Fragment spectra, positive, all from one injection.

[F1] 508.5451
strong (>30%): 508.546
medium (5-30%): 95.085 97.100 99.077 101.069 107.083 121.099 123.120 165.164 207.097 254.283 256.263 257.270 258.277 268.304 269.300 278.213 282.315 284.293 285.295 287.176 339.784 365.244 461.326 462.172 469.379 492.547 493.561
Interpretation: Best ion formula, uncertain: C34H70NO+. Observed at 12.3 min.

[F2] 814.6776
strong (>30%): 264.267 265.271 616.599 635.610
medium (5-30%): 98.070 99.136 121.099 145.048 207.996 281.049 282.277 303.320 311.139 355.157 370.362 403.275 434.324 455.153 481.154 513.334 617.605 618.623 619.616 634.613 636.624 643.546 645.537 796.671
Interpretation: Ion C47H92NO9+, likely [M+H]+ of C47H91NO9; structure open. Observed at 12.2 min.

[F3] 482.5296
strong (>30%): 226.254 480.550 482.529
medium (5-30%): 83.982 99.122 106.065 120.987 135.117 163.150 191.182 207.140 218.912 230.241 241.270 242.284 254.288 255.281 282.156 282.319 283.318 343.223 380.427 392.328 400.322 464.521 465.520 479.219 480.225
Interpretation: Ion formula C32H68NO+; adduct and structure open. A better scan would help confirm this. Observed at 13.1 min.

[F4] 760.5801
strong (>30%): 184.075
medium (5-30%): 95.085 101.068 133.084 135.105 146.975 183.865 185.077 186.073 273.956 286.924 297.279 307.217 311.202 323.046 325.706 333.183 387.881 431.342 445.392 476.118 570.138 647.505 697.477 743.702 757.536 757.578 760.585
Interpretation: Ion formula C42H83NO8P+; adduct and structure open. A better scan would help confirm this. Observed at 13.1 min.

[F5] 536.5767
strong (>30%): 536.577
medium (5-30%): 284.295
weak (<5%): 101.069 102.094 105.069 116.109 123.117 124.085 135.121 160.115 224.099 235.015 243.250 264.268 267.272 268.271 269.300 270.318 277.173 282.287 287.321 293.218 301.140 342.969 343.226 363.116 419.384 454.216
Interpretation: Best ion formula, uncertain: C36H74NO+. Observed at 12.8 min.

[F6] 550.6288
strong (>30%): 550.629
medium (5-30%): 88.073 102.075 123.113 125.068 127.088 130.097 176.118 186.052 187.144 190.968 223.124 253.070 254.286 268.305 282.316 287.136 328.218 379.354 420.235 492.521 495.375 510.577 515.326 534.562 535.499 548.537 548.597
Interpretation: Best ion formula, uncertain: C38H80N+. Observed at 12.0 min.

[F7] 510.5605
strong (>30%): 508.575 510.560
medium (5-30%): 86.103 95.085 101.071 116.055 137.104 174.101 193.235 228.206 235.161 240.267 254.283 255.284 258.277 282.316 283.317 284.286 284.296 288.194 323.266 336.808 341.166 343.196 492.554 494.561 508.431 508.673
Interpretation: Best ion formula, uncertain: C34H72NO+. A better scan would help confirm this. Observed at 11.8 min.

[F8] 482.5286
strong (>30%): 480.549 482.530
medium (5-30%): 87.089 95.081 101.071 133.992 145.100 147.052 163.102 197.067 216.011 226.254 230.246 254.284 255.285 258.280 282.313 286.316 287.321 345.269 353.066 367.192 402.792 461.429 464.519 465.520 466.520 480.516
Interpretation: Ion formula C32H68NO+; adduct and structure open. A better scan would help confirm this. Some main peaks are unassigned, so the spectrum may be mixed. Observed at 12.0 min.

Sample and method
Mass spectrometer: maXis
Sample: blank or medium control
Study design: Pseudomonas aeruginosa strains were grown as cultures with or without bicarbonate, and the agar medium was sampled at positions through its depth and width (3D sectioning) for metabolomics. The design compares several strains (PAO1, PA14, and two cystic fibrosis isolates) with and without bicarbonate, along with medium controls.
Study: Bicarbonate and Pseudomonas 3D
Accession: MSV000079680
